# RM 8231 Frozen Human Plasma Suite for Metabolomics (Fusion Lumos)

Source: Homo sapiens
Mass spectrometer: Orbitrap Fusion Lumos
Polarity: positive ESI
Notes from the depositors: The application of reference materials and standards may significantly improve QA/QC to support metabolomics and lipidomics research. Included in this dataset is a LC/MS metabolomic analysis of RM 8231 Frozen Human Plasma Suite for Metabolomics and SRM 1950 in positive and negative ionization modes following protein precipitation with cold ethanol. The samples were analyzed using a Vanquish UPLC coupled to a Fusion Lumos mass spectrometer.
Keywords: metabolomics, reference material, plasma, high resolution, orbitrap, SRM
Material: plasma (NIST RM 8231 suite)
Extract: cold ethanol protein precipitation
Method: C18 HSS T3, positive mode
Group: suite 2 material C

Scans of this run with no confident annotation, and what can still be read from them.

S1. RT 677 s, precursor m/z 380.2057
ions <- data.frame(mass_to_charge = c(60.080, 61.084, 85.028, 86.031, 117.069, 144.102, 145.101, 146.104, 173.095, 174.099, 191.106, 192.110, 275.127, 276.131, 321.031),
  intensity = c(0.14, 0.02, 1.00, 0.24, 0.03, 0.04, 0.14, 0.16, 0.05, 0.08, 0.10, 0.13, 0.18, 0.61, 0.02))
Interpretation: Ion C20H30NO6+, likely [M+H]+ of C20H29NO6; structure open. Likely class: Fatty Acyls.
Assigned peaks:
- 60.080 = C3H10N+
- 85.028 = C4H5O2+
- 144.102 = C7H14NO2+
- 145.101 = C11H13+
- 173.095 = C12H13O+
- 191.106 = C12H15O2+

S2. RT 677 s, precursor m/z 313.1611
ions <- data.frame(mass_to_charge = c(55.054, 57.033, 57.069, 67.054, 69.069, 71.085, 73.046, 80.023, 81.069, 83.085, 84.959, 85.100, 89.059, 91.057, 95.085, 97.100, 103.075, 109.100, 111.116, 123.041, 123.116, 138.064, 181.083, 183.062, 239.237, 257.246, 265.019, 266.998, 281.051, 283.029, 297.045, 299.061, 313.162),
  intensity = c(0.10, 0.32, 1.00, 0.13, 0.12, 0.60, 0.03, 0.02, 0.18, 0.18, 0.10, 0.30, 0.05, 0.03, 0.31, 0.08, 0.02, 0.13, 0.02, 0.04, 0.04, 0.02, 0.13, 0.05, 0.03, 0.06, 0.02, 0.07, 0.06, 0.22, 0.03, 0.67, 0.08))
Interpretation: Tentative composition C14H26NaO6+. This spectrum alone may not be enough to confirm it.
Assigned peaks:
- 55.054 = C4H7+
- 57.033 = C3H5O+
- 57.069 = C4H9+
- 67.054 = C5H7+
- 69.069 = C5H9+
- 71.085 = C5H11+
- 81.069 = C6H9+
- 83.085 = C6H11+
- 85.100 = C6H13+
- 89.059 = C4H9O2+
- 95.085 = C7H11+
- 97.100 = C7H13+
- 109.100 = C8H13+
- 123.116 = C9H15+
- 181.083 = C8H14NaO3+
- 183.062 = C7H12NaO4+
- 313.162 = C14H26NaO6+ precursor

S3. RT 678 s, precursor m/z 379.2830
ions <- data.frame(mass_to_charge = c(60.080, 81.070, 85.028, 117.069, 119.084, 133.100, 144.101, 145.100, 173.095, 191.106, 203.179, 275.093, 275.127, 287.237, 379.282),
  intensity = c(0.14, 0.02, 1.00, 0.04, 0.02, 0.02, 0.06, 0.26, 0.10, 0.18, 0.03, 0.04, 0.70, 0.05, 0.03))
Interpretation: Tentative composition C23H39O4+. This spectrum alone may not be enough to confirm it.
Assigned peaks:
- 85.028 = C4H5O2+
- 117.069 = C9H9+
- 145.100 = C11H13+
- 173.095 = C12H13O+
- 191.106 = C12H15O2+
- 379.282 = C23H39O4+ precursor
